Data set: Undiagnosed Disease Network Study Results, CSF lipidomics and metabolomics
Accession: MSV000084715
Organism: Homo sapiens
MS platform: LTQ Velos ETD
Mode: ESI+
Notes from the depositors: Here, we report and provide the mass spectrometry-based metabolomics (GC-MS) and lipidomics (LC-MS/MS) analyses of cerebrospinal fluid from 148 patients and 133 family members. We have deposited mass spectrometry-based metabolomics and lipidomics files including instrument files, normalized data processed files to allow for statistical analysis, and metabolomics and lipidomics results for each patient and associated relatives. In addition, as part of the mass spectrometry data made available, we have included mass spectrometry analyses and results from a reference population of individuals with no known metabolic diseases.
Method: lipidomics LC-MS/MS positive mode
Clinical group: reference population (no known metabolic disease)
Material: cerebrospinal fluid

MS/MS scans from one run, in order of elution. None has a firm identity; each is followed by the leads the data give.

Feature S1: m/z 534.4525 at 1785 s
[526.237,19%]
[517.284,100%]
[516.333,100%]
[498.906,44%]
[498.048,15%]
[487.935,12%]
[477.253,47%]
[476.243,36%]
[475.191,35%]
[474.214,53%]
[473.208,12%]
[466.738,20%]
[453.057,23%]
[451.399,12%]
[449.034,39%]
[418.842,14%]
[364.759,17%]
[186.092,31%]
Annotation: Tentative composition C33H60NO4+. This scan alone may not settle the call.

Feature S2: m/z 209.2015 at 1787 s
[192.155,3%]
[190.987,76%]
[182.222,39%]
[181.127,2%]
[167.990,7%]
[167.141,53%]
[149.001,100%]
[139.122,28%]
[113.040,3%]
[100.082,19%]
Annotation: Ion formula C13H25N2+; adduct and structure open. This scan alone may not settle the call. Some main peaks are unassigned, so the spectrum may be mixed.

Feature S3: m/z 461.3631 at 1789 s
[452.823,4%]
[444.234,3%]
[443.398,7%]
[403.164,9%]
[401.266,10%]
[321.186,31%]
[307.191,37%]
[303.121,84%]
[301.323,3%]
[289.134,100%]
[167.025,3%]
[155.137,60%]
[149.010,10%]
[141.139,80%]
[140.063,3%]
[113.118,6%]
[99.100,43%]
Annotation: Tentative composition C29H49O4+. This ion alone may not settle the call. Some main peaks are unassigned, so the spectrum may be mixed.

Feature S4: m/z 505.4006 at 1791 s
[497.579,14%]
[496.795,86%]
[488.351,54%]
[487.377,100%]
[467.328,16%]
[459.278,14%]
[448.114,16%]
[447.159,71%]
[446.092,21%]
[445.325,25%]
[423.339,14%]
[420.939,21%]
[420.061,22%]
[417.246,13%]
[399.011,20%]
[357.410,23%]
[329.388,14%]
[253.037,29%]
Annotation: Tentative composition C30H53N2O4+. This scan alone may not settle the call.

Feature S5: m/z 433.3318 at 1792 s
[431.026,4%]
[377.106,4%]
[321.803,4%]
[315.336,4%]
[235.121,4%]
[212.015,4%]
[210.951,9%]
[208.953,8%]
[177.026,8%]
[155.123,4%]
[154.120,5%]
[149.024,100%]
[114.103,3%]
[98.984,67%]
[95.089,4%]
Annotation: Tentative composition C27H45O4+.
Structure candidates for C27H44O4 [M+H]+, most likely first: 2-O-decyl 1-O-nonyl benzene-1,2-dicarboxylate, CCCCCCCCCCOC(=O)c1ccccc1C(=O)OCCCCCCCCC 0.16; not listed 0.84

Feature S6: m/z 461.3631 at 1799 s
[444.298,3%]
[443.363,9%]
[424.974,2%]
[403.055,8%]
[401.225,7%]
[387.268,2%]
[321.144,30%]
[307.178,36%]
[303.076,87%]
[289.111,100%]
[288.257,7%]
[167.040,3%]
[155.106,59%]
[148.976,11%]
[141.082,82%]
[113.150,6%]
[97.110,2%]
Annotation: Tentative composition C29H49O4+. This ion alone may not settle the call. Some main peaks are unassigned, so the spectrum may be mixed.

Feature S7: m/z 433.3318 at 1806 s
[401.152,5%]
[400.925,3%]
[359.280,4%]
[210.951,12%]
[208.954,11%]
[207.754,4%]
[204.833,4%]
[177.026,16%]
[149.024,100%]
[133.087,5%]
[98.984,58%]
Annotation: Tentative composition C27H45O4+.
Structure candidates for C27H44O4 [M+H]+, most likely first: 2-O-decyl 1-O-nonyl benzene-1,2-dicarboxylate, CCCCCCCCCCOC(=O)c1ccccc1C(=O)OCCCCCCCCC 0.16; not listed 0.84

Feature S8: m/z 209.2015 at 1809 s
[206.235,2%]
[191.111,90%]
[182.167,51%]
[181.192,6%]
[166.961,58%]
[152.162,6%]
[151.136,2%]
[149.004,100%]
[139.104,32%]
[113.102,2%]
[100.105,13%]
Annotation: Likely siloxane background ion. This scan alone may not settle the call.

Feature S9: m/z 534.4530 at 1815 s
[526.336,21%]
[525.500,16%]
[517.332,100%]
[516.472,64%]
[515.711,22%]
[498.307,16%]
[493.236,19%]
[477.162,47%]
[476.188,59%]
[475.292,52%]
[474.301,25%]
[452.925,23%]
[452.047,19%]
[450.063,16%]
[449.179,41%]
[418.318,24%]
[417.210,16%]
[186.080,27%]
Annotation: Tentative composition C33H60NO4+. This scan alone may not settle the call.

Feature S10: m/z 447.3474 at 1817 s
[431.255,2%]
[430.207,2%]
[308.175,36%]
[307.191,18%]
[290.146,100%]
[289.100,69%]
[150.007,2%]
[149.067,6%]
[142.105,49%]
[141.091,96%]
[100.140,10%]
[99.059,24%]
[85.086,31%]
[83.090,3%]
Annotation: Tentative composition C28H47O4+. Some main peaks are unassigned, so the spectrum may be mixed.

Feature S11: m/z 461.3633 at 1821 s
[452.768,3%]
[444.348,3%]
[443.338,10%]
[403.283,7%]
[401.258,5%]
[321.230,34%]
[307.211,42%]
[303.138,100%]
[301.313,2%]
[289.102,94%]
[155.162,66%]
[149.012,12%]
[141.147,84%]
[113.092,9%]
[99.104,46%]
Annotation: Tentative composition C29H49O4+. This ion alone may not settle the call. Some main peaks are unassigned, so the spectrum may be mixed.

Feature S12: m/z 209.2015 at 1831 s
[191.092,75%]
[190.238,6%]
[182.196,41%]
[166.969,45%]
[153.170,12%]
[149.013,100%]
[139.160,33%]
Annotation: Ion formula C13H25N2+; adduct and structure open. This scan alone may not settle the call. Some main peaks are unassigned, so the spectrum may be mixed.

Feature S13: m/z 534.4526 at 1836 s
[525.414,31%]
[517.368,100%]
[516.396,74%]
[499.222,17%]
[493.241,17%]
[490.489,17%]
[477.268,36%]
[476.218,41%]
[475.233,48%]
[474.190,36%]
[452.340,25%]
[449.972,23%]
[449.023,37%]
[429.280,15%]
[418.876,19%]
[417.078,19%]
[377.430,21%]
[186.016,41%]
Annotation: Tentative composition C33H60NO4+. This scan alone may not settle the call.

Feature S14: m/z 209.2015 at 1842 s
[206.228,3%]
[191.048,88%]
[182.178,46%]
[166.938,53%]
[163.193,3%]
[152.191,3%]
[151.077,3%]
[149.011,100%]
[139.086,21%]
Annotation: Ion formula C13H25N2+; adduct and structure open. This scan alone may not settle the call. Some main peaks are unassigned, so the spectrum may be mixed.

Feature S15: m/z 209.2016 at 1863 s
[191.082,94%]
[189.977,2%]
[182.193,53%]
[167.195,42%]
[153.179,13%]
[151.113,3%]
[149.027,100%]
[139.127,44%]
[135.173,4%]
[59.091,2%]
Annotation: Ion formula C13H25N2+; adduct and structure open. This scan alone may not settle the call. Some main peaks are unassigned, so the spectrum may be mixed.

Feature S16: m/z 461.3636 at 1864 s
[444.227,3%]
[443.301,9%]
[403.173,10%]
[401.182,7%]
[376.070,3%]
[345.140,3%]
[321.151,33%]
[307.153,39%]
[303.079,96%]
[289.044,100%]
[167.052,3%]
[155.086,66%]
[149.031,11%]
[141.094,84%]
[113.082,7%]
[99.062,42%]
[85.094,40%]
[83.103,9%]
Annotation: By mass alone: 155.086 C12H11+, 113.082 C4H9N4+.

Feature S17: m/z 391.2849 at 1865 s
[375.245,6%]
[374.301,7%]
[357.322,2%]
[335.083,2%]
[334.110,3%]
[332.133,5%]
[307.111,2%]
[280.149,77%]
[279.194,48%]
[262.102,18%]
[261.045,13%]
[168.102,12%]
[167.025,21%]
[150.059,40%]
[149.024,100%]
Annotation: Tentative composition C24H39O4+. Some main peaks are unassigned, so the spectrum may be mixed.

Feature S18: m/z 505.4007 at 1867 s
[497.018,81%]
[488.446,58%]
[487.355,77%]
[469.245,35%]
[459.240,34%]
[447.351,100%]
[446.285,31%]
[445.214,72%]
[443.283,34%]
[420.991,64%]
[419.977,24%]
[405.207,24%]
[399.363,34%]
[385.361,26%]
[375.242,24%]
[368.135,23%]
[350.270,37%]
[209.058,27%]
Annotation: Tentative composition C30H53N2O4+. This scan alone may not settle the call.

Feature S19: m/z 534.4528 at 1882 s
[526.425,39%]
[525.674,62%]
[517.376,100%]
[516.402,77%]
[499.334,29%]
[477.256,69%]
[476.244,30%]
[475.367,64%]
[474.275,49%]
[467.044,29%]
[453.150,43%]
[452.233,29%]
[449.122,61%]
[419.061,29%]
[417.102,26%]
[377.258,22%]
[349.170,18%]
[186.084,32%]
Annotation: Tentative composition C33H60NO4+. This scan alone may not settle the call.

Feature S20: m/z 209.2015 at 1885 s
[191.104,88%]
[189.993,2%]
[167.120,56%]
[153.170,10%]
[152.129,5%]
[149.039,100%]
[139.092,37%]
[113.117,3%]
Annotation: Tentative composition C13H25N2+. This scan alone may not settle the call. Some main peaks are unassigned, so the spectrum may be mixed.

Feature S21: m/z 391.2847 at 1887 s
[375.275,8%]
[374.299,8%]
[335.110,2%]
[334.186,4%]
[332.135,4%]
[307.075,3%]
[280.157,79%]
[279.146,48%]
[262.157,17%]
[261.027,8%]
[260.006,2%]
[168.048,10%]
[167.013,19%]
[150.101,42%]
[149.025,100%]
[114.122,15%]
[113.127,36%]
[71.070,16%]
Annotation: Tentative composition C24H39O4+. Some main peaks are unassigned, so the spectrum may be mixed.

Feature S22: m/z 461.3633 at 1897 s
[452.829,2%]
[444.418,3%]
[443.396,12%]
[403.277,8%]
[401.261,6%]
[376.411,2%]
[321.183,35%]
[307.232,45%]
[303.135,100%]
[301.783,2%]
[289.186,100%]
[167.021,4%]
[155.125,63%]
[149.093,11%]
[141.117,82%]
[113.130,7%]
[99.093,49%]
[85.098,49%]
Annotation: Tentative composition C29H49O4+. This ion alone may not settle the call. Some main peaks are unassigned, so the spectrum may be mixed.

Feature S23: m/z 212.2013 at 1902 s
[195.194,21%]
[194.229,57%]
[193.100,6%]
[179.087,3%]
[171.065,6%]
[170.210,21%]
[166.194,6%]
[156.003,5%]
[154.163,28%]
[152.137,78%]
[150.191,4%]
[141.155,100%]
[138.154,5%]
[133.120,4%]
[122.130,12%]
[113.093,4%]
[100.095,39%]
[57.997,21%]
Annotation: Tentative composition C13H26NO+. This scan alone may not settle the call. Some main peaks are unassigned, so the spectrum may be mixed.

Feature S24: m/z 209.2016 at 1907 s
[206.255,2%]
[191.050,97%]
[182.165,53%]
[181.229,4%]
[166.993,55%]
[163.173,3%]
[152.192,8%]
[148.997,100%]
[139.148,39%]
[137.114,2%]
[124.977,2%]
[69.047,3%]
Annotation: Tentative composition C13H25N2+. This scan alone may not settle the call. Some main peaks are unassigned, so the spectrum may be mixed.

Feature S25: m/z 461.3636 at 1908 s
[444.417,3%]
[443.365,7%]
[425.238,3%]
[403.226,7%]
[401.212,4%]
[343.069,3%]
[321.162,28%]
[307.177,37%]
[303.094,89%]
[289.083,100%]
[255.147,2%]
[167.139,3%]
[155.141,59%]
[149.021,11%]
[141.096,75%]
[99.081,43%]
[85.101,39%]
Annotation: By mass alone: 99.081 C6H11O+, 85.101 C6H13+.
